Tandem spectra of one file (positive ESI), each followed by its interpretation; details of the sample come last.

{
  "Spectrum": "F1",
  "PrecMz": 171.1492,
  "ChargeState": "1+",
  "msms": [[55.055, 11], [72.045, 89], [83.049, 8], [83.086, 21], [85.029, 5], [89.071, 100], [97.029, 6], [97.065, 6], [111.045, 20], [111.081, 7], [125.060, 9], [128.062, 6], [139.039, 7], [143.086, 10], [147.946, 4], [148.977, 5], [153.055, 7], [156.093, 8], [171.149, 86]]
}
Tentatively 3-Cyclohexyl-1,1-dimethylurea, CN(C)C(=O)NC1CCCCC1 (C9H18N2O, [M+H]+). Estimated probability 0.50. Observed at 141 s.
Peak formulas, by exact mass: 55.055 C4H7+ | 72.045 C3H6NO+ | 83.049 C5H7O+ | 83.086 C6H11+ | 89.071 C3H9N2O+ | 97.065 C6H9O+ | 111.081 C7H11O+ | 171.149 C9H19N2O+ (precursor)
Ranked candidates for C9H18N2O [M+H]+: 3-Cyclohexyl-1,1-dimethylurea, CN(C)C(=O)NC1CCCCC1: 0.50 | not listed: 0.50

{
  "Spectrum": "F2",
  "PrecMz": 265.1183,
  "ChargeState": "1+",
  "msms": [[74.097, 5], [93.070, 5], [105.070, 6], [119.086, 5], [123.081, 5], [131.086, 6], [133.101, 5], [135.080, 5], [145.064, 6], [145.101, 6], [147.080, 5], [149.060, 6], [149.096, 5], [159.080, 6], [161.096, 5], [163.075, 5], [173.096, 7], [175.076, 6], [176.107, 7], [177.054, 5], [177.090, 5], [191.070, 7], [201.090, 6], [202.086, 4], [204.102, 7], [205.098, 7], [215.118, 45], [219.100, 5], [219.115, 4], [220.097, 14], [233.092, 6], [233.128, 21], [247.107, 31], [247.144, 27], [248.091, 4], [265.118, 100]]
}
Ion formula C13H17N2O4+; adduct and structure open. Estimated probability 0.98. Observed at 142 s.
Peak formulas, by exact mass: 74.097 C4H12N+ | 93.070 C7H9+ | 105.070 C8H9+ | 119.086 C9H11+ | 123.081 C8H11O+ | 131.086 C10H11+ | 133.101 C10H13+ | 135.080 C9H11O+ | 145.064 C10H9O+ | 145.101 C11H13+ | 147.080 C10H11O+ | 149.060 C9H9O2+ | 149.096 C10H13O+ | 159.080 C11H11O+ | 161.096 C11H13O+ | 173.096 C12H13O+ | 175.076 C11H11O2+ | 176.107 C11H14NO+ | 177.054 C10H9O3+ | 191.070 C11H11O3+ | 202.086 C12H12NO2+ | 204.102 C12H14NO2+ | 205.098 C11H13N2O2+ | 220.097 C12H14NO3+ | 233.092 C12H13N2O3+ | 265.118 C13H17N2O4+ (precursor)

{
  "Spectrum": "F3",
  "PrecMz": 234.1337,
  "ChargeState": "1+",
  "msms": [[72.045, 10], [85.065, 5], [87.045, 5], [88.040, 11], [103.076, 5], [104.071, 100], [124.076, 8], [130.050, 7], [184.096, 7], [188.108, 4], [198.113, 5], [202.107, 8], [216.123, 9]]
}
Tentatively Methyl pantothenate, COC(=O)CCNC(=O)C(O)C(C)(C)CO (C10H19NO5, [M+H]+). Likely class: Carboxylic acids and derivatives. Estimated probability 0.63. Observed at 141 s.
Peak formulas, by exact mass: 72.045 C3H6NO+ | 85.065 C5H9O+ | 87.045 C4H7O2+ | 88.040 C3H6NO2+ | 103.076 C5H11O2+ | 104.071 C4H10NO2+ | 124.076 C7H10NO+ | 130.050 C5H8NO3+ | 184.096 C9H14NO3+ | 198.113 C10H16NO3+ | 202.107 C9H16NO4+ | 216.123 C10H18NO4+
Ranked candidates for C10H19NO5 [M+H]+: Methyl pantothenate, COC(=O)CCNC(=O)C(O)C(C)(C)CO: 0.63 | not listed: 0.37

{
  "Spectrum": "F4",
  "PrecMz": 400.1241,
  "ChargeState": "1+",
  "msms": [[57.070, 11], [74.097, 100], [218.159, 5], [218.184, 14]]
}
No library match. No confident formula. Low-mass fragments fit 74.097 C4H12N+, 57.070 C4H9+. Observed at 141 s.

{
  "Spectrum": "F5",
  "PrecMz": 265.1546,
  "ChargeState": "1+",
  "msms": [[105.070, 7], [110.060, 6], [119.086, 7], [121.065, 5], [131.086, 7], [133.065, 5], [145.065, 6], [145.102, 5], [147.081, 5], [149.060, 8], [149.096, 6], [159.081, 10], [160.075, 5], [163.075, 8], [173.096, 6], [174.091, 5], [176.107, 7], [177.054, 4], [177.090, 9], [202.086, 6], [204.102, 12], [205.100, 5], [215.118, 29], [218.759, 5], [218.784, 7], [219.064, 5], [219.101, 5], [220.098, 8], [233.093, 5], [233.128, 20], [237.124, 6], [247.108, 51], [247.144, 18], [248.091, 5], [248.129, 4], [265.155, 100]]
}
Ion formula C14H21N2O3+; adduct and structure open. A better scan would help confirm this. Estimated probability 0.96. Observed at 140 s.
Peak formulas, by exact mass: 105.070 C8H9+ | 110.060 C6H8NO+ | 119.086 C9H11+ | 121.065 C8H9O+ | 131.086 C10H11+ | 133.065 C9H9O+ | 145.065 C10H9O+ | 145.102 C11H13+ | 147.081 C10H11O+ | 149.060 C9H9O2+ | 149.096 C10H13O+ | 159.081 C11H11O+ | 160.075 C10H10NO+ | 163.075 C10H11O2+ | 173.096 C12H13O+ | 174.091 C11H12NO+ | 176.107 C11H14NO+ | 177.054 C10H9O3+ | 202.086 C12H12NO2+ | 204.102 C12H14NO2+ | 215.118 C13H15N2O+ | 220.098 C12H14NO3+ | 233.128 C13H17N2O2+ | 237.124 C12H17N2O3+ | 248.129 C14H18NO3+ | 265.155 C14H21N2O3+ (precursor)

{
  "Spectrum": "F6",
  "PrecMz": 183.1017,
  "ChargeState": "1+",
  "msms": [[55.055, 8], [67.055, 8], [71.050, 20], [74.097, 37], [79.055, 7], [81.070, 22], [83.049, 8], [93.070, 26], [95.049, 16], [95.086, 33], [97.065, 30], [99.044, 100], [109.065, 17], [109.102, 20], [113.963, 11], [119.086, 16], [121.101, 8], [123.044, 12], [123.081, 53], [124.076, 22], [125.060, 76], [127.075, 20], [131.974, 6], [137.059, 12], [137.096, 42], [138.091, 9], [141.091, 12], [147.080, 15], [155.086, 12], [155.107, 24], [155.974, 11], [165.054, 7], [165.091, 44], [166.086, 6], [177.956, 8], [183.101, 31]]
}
Likely formula C10H14O3 ([M+H]+, ion C10H15O3+). Estimated probability 0.81. Observed at 140 s.
Peak formulas, by exact mass: 55.055 C4H7+ | 67.055 C5H7+ | 71.050 C4H7O+ | 79.055 C6H7+ | 81.070 C6H9+ | 83.049 C5H7O+ | 93.070 C7H9+ | 95.049 C6H7O+ | 95.086 C7H11+ | 97.065 C6H9O+ | 99.044 C5H7O2+ | 109.065 C7H9O+ | 109.102 C8H13+ | 119.086 C9H11+ | 121.101 C9H13+ | 123.044 C7H7O2+ | 123.081 C8H11O+ | 125.060 C7H9O2+ | 127.075 C7H11O2+ | 137.059 C8H9O2+ | 137.096 C9H13O+ | 141.091 C8H13O2+ | 147.080 C10H11O+ | 155.107 C9H15O2+ | 165.091 C10H13O2+ | 183.101 C10H15O3+ (precursor)

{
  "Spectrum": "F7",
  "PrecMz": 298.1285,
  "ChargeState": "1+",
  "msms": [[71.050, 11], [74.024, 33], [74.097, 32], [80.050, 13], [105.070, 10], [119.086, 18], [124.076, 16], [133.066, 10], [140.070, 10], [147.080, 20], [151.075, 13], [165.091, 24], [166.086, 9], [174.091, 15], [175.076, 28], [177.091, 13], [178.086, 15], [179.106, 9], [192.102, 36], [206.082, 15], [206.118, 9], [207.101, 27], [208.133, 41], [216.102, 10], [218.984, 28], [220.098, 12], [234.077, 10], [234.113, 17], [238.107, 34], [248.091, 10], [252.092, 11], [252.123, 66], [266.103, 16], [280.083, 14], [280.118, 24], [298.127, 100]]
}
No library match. No confident formula. Precursor loses H2O to 280.118, CH2O2 to 252.123, C2H4O2 to 238.107, CH2O2 + H2O to 234.113. Low-mass fragments fit 174.091 C11H12NO+, 147.080 C10H11O+, 124.076 C7H10NO+, 119.086 C9H11+, 105.070 C8H9+, 80.050 C5H6N+, 74.097 C4H12N+, 74.024 C2H4NO2+. Observed at 140 s.

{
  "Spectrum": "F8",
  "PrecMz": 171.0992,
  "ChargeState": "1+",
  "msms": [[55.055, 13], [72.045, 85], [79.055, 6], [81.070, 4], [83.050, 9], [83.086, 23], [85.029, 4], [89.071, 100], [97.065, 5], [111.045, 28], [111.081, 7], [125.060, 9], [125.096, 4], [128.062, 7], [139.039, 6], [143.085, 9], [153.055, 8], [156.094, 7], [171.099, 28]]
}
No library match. No confident formula. Low-mass fragments fit 125.060 C7H9O2+, 111.045 C6H7O2+, 97.065 C6H9O+. Observed at 142 s.

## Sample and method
Source given for the study: environmental samples
Instrument: Q Exactive
Study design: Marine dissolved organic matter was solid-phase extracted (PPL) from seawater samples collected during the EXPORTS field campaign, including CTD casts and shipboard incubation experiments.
Method: LC-MS/MS positive mode, Q Exactive
Study: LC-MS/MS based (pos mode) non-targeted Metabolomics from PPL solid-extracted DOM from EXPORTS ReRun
Keywords: dom, EXPORTS, Marine Metabolomics
